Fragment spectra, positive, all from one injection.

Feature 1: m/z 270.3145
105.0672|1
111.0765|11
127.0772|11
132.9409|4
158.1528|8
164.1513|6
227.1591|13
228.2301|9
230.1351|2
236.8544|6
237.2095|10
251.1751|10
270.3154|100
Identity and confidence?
The ion is C18H40N+. A better scan would help confirm this. tR 6.9 min.

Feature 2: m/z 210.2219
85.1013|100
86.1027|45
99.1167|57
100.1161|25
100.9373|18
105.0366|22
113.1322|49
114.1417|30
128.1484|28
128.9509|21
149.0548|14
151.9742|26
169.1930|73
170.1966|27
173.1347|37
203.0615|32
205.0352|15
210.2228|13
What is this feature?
Tentative composition C14H28N+. Some main peaks are unassigned, so the spectrum may be mixed. tR 6.7 min.

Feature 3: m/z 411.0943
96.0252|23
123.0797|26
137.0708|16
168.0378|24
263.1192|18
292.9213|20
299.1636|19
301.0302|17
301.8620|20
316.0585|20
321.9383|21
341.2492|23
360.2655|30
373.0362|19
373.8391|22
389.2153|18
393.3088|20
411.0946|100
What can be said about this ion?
Tentative composition C20H15F3N2NaO3+. Another ion of the same compound would help confirm this. Some main peaks are unassigned, so the spectrum may be mixed. tR 6.6 min.

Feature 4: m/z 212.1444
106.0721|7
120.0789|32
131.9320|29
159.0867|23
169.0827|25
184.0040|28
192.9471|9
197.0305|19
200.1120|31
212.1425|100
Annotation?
Tentative composition C15H18N+. A better scan would help confirm this. Some main peaks are unassigned, so the spectrum may be mixed. tR 6.6 min.

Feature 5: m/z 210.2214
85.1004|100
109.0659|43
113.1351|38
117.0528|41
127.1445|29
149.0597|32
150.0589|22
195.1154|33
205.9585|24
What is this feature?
Tentative composition C14H28N+. Some main peaks are unassigned, so the spectrum may be mixed. tR 6.8 min.

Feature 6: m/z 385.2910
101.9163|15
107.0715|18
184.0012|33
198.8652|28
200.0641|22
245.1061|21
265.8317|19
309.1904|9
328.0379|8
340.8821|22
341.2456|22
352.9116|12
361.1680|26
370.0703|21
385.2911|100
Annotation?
Tentative composition C20H42NaO5+. Another ion of the same compound would help confirm this. Some main peaks are unassigned, so the spectrum may be mixed. tR 7.0 min.

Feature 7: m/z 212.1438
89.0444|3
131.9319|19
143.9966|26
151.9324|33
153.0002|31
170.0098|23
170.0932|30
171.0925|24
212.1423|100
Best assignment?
Tentative composition C15H18N+. A better scan would help confirm this. Some main peaks are unassigned, so the spectrum may be mixed. tR 6.6 min.

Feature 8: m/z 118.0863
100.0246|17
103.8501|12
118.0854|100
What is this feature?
Tentative composition C5H12NO2+. A better scan would help confirm this. tR 7.0 min.

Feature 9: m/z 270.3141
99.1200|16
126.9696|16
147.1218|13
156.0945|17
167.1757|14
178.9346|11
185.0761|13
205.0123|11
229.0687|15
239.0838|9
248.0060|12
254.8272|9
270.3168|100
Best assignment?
Tentative composition C18H40N+. A better scan would help confirm this. Some main peaks are unassigned, so the spectrum may be mixed. tR 7.0 min.

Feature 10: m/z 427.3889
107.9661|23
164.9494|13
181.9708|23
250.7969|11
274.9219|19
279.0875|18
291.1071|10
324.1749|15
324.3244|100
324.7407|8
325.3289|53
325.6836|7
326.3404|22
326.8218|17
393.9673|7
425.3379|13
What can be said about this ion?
The ion is C25H51N2O3+. A better scan would help confirm this. Some main peaks are unassigned, so the spectrum may be mixed. tR 6.7 min.

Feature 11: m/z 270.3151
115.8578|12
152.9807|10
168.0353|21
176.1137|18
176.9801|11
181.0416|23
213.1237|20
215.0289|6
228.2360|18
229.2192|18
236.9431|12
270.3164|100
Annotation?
Tentative composition C18H40N+. tR 7.0 min.

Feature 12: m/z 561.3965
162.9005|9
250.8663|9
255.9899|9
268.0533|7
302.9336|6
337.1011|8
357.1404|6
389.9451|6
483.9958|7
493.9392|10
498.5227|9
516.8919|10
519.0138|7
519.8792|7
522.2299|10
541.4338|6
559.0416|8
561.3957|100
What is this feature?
Tentative composition C28H58NaO9+. Another ion of the same compound would help confirm this. tR 6.9 min.

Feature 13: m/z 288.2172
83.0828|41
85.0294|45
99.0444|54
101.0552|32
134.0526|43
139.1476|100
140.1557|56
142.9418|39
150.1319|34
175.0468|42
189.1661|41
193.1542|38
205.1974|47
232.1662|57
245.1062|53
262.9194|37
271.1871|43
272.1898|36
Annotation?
Tentative composition C15H30NO4+. Some main peaks are unassigned, so the spectrum may be mixed. tR 6.8 min.

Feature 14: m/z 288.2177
81.0711|20 C6H9+
97.1022|17 C7H13+
133.0493|31 C5H9O4+
139.1483|100 C10H19+
139.1713|18
140.1508|27
152.8332|4
176.9669|6
187.9214|11
189.9955|8
194.8406|9
205.0438|16
231.2796|3
238.1198|13
271.0301|4
286.3008|12
288.2180|11 precursor
Annotation?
Tentative composition C15H30NO4+. Estimated probability 0.68. tR 6.7 min.
Chance of each structure for C15H26O4 [M+NH4]+: CC1CCC(C(C)C)C(OC(=O)CCCC(=O)O)C1, p=0.17; 1-O-ethyl 3-O-(2,6,6-trimethylcycloheptyl) propanedioate, CCOC(=O)CC(=O)OC1CC(C)(C)CCCC1C, p=0.04; other, p=0.79

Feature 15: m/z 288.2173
81.0665|11
83.0854|17 C6H11+
90.9721|9
98.1112|10
101.9766|9
113.0209|10
127.0213|9
133.0507|20 C5H9O4+
135.0535|10
139.1486|100 C10H19+
139.1694|13
140.1543|10
150.0809|14
173.8863|11
211.0914|13
218.0274|9
248.0125|11
273.1649|11
What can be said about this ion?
Tentative composition C15H30NO4+. Estimated probability 0.81. tR 6.7 min.

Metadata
Organism listed for the study: Homo sapiens
Acquired on: maXis
Study design: Personal beauty products brought in by volunteers were analysed by LC-MS/MS to catalogue ingredients that later appear on skin. The products were sampled before the study (T0) and when volunteers returned to their normal routine (weeks 7-9). Each run is one product from one volunteer.
Sample: material: personal beauty product; method: UPLC-Q-TOF maXis positive mode
Project: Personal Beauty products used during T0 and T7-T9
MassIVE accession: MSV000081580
